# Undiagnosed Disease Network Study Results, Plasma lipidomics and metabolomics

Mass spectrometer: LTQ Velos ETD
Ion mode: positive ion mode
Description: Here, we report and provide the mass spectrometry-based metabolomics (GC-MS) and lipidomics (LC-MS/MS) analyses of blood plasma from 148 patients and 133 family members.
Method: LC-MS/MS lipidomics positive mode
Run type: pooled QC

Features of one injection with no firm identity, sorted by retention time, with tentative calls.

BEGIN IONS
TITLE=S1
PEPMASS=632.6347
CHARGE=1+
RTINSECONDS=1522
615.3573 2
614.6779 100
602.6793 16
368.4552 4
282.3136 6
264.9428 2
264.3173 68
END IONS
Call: Composition C42H82NO2+; not identified further. This scan alone may not settle the call. Some main peaks are unassigned, so the spectrum may be mixed.

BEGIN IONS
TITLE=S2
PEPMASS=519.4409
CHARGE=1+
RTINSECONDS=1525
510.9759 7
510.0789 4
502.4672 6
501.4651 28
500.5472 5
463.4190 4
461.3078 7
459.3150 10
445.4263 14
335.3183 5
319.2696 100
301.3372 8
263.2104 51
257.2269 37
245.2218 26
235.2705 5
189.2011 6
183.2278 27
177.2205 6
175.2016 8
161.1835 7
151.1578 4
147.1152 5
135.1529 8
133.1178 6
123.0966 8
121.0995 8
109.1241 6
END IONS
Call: Ion formula probably C33H59O4+.

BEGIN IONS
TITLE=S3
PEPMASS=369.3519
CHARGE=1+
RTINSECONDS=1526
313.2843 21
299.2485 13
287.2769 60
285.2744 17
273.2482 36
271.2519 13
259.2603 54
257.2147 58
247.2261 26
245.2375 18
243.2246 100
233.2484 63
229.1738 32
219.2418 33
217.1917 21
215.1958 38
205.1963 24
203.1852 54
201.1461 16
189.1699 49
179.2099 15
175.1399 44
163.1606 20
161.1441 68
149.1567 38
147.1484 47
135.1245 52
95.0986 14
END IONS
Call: Composition C27H45+; not identified further. This scan alone may not settle the call. Some main peaks are unassigned, so the spectrum may be mixed.

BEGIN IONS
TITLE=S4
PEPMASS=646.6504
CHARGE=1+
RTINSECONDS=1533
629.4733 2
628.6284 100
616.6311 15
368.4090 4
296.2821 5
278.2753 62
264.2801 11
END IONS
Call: Composition C43H84NO2+; not identified further. This scan alone may not settle the call. Some main peaks are unassigned, so the spectrum may be mixed.

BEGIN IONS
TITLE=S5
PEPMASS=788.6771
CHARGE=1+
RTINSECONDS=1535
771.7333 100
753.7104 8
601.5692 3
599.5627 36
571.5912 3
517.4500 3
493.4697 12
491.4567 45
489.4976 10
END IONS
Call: Ion formula probably C49H90NO6+. Some main peaks are unassigned, so the spectrum may be mixed.

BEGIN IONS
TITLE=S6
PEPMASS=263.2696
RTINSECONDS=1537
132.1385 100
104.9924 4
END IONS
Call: Ion formula probably C14H35N2O2+. Confidence 0.74.
Assigned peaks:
- 132.1385: C7H18NO+

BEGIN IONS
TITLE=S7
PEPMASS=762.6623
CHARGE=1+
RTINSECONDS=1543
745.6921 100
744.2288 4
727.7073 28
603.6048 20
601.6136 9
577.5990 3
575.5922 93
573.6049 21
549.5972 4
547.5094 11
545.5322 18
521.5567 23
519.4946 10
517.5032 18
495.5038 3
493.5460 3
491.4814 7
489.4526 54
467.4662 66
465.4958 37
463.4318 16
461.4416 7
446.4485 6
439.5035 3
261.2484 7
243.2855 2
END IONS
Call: Ion formula probably C47H88NO6+. This scan alone may not settle the call.

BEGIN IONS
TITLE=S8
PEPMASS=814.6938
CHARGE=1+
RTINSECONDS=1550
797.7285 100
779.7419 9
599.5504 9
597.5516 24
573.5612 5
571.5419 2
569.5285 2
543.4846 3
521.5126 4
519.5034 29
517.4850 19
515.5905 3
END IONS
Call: Ion formula probably C51H92NO6+. Some main peaks are unassigned, so the spectrum may be mixed.
